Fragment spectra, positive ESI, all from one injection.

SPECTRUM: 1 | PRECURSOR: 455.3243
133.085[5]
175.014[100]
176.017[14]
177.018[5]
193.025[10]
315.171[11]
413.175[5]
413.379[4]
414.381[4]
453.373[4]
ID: Tentative composition C26H48O4P+. Estimated probability 0.58. It comes off at 8.9 min.
Fragment ions: 175.014 C6H8O4P+ | 315.171 C16H28O4P+
Candidates for C26H47O4P [M+H]+, with the chance of each: 38% bis(8-methylnonyl) phenyl phosphate, CC(C)CCCCCCCOP(=O)(OCCCCCCCC(C)C)Oc1ccccc1 | 62% not listed

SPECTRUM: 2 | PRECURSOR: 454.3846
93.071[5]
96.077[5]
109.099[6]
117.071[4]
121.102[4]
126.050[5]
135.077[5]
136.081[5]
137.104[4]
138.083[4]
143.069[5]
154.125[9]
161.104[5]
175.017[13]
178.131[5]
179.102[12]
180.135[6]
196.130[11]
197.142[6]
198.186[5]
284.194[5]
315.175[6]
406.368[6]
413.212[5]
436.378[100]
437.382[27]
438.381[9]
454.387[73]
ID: Tentative composition C27H52NO4+. A better scan would help confirm this. Estimated probability 0.69. It comes off at 8.7 min.
Fragment ions: 93.071 C7H9+ | 109.099 C8H13+ | 117.071 C9H9+ | 121.102 C9H13+ | 143.069 C7H11O3+ | 196.130 C11H18NO2+ | 198.186 C12H24NO+ | 406.368 C26H48NO2+ loss of CH4O2 | 436.378 C27H50NO3+ loss of H2O | 454.387 precursor

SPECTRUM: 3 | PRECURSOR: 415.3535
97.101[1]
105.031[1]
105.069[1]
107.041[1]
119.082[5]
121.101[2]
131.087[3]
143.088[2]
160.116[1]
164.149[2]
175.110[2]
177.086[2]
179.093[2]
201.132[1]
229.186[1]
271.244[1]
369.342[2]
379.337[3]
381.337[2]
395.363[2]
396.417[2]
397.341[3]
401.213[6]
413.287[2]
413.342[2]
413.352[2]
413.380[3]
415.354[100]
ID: Tentative composition C28H47O2+. A better scan would help confirm this. It comes off at 8.4 min.

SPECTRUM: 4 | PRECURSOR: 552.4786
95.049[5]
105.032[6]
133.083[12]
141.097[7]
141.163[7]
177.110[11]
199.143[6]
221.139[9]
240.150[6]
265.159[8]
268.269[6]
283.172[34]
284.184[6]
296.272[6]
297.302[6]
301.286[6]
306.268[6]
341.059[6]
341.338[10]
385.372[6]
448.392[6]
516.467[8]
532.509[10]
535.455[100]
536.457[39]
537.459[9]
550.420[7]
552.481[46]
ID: Ion C30H66NO7+, likely [M+NH4]+ of C30H62O7; structure open. Likely class: Organooxygen compounds. A better scan would help confirm this. Estimated probability 0.87. It comes off at 8.6 min.
Fragment ions: 95.049 C6H7O+ | 105.032 C7H5O+ | 141.163 C10H21+ | 283.172 C12H27O7+ | 301.286 C22H37+ | 448.392 C25H54NO5+ | 535.455 C30H63O7+ loss of NH3 | 552.481 precursor
Candidates for C30H62O7 [M+NH4]+, with the chance of each: 39% CCCCCCCCCCCCCCCCCCOCCOCCOCCOCCOCCOCCO | 61% not listed

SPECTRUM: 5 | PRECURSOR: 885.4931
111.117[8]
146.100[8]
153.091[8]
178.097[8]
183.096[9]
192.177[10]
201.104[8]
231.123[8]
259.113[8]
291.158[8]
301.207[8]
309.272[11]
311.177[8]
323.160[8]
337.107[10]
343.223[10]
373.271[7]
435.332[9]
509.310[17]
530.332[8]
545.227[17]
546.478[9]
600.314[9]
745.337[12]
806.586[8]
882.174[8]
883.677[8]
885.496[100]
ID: Ion C47H74NaO14+, likely [M+Na]+ of C47H74O14; structure open. This ion alone may not settle the call. Estimated probability 0.76. It comes off at 8.6 min.
Fragment ions: 111.117 C8H15+ | 153.091 C9H13O2+ | 231.123 C11H19O5+ | 309.272 C18H38NaO2+ | 435.332 C23H47O7+ | 545.227 C27H38NaO10+ | 745.337 C37H54NaO14+ | 885.496 precursor

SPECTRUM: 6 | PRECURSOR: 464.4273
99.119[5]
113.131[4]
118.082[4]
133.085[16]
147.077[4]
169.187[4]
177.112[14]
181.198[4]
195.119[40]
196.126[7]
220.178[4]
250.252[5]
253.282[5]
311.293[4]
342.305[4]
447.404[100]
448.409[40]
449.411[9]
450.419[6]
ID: Tentatively 2-[2-[2-(2-octadecoxyethoxy)ethoxy]ethoxy]ethanol, CCCCCCCCCCCCCCCCCCOCCOCCOCCOCCO or a related isomer (C26H54O5, [M+NH4]+). Estimated probability 0.59. It comes off at 8.7 min.
Fragment ions: 113.131 C8H17+ | 250.252 C17H32N+ | 447.404 C26H55O5+ loss of NH3
Candidates for C26H54O5 [M+NH4]+, with the chance of each: 59% 2-[2-[2-(2-octadecoxyethoxy)ethoxy]ethoxy]ethanol, CCCCCCCCCCCCCCCCCCOCCOCCOCCOCCO | 41% not listed

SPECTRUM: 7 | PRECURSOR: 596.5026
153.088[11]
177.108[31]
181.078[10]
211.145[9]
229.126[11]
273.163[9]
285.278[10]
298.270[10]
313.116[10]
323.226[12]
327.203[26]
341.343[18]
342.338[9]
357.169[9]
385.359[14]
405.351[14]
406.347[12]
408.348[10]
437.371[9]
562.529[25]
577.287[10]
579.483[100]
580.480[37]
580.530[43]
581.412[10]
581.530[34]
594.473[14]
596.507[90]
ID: Tentative composition C32H70NO8+. A better scan would help confirm this. It comes off at 8.6 min.

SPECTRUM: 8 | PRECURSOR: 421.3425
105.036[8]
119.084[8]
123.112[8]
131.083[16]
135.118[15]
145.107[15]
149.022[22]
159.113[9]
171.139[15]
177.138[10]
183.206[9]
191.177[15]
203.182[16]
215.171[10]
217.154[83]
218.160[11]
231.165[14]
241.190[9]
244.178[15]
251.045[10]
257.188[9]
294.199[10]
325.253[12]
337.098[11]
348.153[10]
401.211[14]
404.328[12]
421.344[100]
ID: Tentative composition C30H45O+. A better scan would help confirm this. Some main peaks are unassigned, so the spectrum may be mixed. It comes off at 8.8 min.

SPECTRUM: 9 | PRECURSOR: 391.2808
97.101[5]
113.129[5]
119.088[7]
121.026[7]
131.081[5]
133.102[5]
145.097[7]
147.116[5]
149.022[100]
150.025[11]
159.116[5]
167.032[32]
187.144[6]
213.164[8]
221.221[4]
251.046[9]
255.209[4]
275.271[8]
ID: Ion C24H39O4+, likely [M+H]+ of C24H38O4; structure open. Likely class: Benzene and substituted derivatives. Estimated probability 0.87. It comes off at 8.5 min.
Fragment ions: 97.101 C7H13+ | 133.102 C10H13+ | 147.116 C11H15+ | 149.022 C8H5O3+ | 159.116 C12H15+ | 167.032 C8H7O4+ | 213.164 C16H21+ | 255.209 C19H27+ | 275.271 C20H35+

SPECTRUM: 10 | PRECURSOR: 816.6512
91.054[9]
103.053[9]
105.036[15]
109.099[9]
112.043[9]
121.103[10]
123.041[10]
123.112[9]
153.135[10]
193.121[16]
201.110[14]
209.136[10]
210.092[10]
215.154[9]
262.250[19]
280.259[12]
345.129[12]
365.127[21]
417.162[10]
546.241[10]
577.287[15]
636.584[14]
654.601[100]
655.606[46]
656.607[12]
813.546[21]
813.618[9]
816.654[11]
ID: Tentatively the lipid HexCer 40:1;O4 (C46H89NO10, [M+H]+). A better scan would help confirm this. Estimated probability 0.67. It comes off at 8.4 min.
Fragment ions: 91.054 C7H7+ | 103.053 C8H7+ | 109.099 C8H13+ | 193.121 C12H17O2+ | 201.110 C10H17O4+ | 209.136 C9H21O5+ | 210.092 C14H12NO+ | 262.250 C18H32N+ | 280.259 C18H34NO+ | 636.584 C40H78NO4+ | 654.601 C40H80NO5+ | 816.654 precursor

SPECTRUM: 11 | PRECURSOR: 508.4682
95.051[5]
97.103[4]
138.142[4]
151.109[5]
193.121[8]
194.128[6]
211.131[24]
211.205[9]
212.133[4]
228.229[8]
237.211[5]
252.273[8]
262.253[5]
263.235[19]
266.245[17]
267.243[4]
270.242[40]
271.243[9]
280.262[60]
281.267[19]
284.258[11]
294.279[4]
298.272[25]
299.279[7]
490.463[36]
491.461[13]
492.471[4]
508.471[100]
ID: Tentative composition C32H62NO3+. A better scan would help confirm this. Estimated probability 0.72. It comes off at 8.5 min.
Fragment ions: 151.109 C10H15O+ | 193.121 C12H17O2+ | 211.131 C12H19O3+ | 211.205 C14H27O+ | 228.229 C14H30NO+ | 262.253 C18H32N+ | 263.235 C18H31O+ | 266.245 C17H32NO+ | 270.242 C16H32NO2+ | 280.262 C18H34NO+ | 284.258 C17H34NO2+ | 294.279 C19H36NO+ | 298.272 C18H36NO2+ | 490.463 C32H60NO2+ loss of H2O | 508.471 precursor

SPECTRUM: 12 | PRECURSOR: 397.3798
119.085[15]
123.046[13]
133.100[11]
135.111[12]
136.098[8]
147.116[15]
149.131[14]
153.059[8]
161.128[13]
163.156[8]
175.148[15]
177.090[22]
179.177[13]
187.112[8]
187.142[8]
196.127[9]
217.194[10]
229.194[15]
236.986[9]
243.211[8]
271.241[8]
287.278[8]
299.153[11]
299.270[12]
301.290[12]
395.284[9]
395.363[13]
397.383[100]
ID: Tentative composition C29H49+. A better scan would help confirm this. It comes off at 8.3 min.

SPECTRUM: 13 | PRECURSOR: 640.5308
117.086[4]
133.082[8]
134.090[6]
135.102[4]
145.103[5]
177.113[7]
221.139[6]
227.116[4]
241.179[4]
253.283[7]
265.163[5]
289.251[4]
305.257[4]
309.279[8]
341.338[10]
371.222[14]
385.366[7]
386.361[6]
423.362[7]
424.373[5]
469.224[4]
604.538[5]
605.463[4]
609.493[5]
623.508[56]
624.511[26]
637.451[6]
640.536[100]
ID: Tentatively CCCCCCCCCCCCCCCCCCOCCOCCOCCOCCOCCOCCOCCOCCO or a related isomer (C34H70O9, [M+NH4]+). A better scan would help confirm this. Estimated probability 0.66. It comes off at 8.6 min.
Fragment ions: 135.102 C6H15O3+ | 241.179 C14H25O3+ | 265.163 C12H25O6+ | 289.251 C20H33O+ | 309.279 C20H37O2+ | 341.338 C22H45O2+ | 371.222 C16H35O9+ | 609.493 C33H69O9+ loss of CH5N | 623.508 C34H71O9+ loss of NH3 | 640.536 precursor
Candidates for C34H70O9 [M+NH4]+, with the chance of each: 66% CCCCCCCCCCCCCCCCCCOCCOCCOCCOCCOCCOCCOCCOCCO | 34% not listed

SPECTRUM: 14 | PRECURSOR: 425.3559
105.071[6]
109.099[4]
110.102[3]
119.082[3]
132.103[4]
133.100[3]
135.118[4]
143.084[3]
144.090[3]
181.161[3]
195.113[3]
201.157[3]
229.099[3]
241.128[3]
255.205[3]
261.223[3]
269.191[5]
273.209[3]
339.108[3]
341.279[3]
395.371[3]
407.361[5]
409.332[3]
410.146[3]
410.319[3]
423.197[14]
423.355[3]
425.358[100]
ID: Tentative composition C24H50NaO4+. This ion alone may not settle the call. It comes off at 8.7 min.

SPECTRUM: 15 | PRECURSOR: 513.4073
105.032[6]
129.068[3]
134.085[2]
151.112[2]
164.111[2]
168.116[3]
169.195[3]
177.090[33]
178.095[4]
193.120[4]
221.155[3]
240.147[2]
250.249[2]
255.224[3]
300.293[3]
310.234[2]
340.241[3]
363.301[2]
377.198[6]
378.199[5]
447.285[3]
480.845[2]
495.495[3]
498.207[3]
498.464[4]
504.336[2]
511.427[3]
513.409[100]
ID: Tentative composition C28H58NaO6+. This ion alone may not settle the call. It comes off at 8.6 min.

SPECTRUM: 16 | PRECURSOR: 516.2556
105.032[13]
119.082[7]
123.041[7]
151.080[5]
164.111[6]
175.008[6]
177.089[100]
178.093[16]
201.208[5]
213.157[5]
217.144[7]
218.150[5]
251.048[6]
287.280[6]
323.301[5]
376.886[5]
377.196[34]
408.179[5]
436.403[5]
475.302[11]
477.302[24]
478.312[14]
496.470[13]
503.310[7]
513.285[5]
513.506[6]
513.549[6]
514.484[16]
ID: Ion C28H38NO8+, likely [M+NH4]+ of C28H34O8; structure open. A better scan would help confirm this. Estimated probability 0.82. It comes off at 8.8 min.
Fragment ions: 105.032 C7H5O+ | 177.089 C11H13O2+ | 217.144 C11H21O4+ | 377.196 C21H29O6+

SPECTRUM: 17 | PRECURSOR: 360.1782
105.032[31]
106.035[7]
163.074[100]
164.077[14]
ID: [M+NH4]+ of C20H22O5; probably Di(propylene glycol) dibenzoate, CC(COCC(C)OC(=O)c1ccccc1)OC(=O)c1ccccc1 or a near isomer. Likely class: Benzene and substituted derivatives. Estimated probability 0.83. It comes off at 8.8 min.
Fragment ions: 105.032 C7H5O+ | 163.074 C10H11O2+
Candidates for C20H22O5 [M+NH4]+, with the chance of each: 34% Di(propylene glycol) dibenzoate, CC(COCC(C)OC(=O)c1ccccc1)OC(=O)c1ccccc1 | 14% 2-(2-benzoyloxypropoxy)propyl benzoate, CC(COC(=O)c1ccccc1)OCC(C)OC(=O)c1ccccc1 | 6% 2-(1-benzoyloxypropan-2-yloxy)propyl benzoate, CC(COC(=O)c1ccccc1)OC(C)COC(=O)c1ccccc1 | 4% 3-(3-benzoyloxypropoxy)propyl benzoate, O=C(OCCCOCCCOC(=O)c1ccccc1)c1ccccc1 | 42% not listed

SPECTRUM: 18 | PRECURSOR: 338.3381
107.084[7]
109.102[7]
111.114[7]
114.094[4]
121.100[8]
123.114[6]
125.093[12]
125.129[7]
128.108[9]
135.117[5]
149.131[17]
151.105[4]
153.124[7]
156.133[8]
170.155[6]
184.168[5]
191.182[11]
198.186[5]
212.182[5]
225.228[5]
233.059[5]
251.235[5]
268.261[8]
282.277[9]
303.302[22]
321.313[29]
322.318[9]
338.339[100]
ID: Tentatively the lipid FA 22:1 amide (C22H43NO, [M+H]+). A better scan would help confirm this. Estimated probability 0.50. It comes off at 8.4 min.
Fragment ions: 107.084 C8H11+ | 109.102 C8H13+ | 111.114 C8H15+ | 121.100 C9H13+ | 123.114 C9H15+ | 128.108 C7H14NO+ | 135.117 C10H15+ | 149.131 C11H17+ | 170.155 C10H20NO+ | 184.168 C11H22NO+ | 198.186 C12H24NO+ | 251.235 C17H31O+ loss of C5H13N | 268.261 C17H34NO+ loss of C5H10 | 282.277 C18H36NO+ loss of C4H8 | 303.302 C22H39+ loss of H2O + NH3 | 321.313 C22H41O+ loss of NH3 | 338.339 precursor

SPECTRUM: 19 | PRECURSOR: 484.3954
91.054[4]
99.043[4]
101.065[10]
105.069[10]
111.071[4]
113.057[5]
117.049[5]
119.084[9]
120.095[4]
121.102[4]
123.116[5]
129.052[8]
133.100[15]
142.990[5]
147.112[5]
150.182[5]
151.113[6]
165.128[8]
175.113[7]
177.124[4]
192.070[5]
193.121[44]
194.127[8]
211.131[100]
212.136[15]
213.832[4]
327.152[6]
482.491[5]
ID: Tentative composition C28H54NO5+. Estimated probability 0.69. It comes off at 8.4 min.
Fragment ions: 91.054 C7H7+ | 99.043 C5H7O2+ | 105.069 C8H9+ | 119.084 C9H11+ | 121.102 C9H13+ | 123.116 C9H15+ | 129.052 C6H9O3+ | 133.100 C10H13+ | 151.113 C10H15O+ | 165.128 C11H17O+ | 177.124 C12H17O+ | 193.121 C12H17O2+ | 211.131 C12H19O3+

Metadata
Source: Homo sapiens
Mass spectrometer: maXis
Preparation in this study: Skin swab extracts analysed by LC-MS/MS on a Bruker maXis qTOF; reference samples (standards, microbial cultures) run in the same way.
Sample: material: skin swab
Data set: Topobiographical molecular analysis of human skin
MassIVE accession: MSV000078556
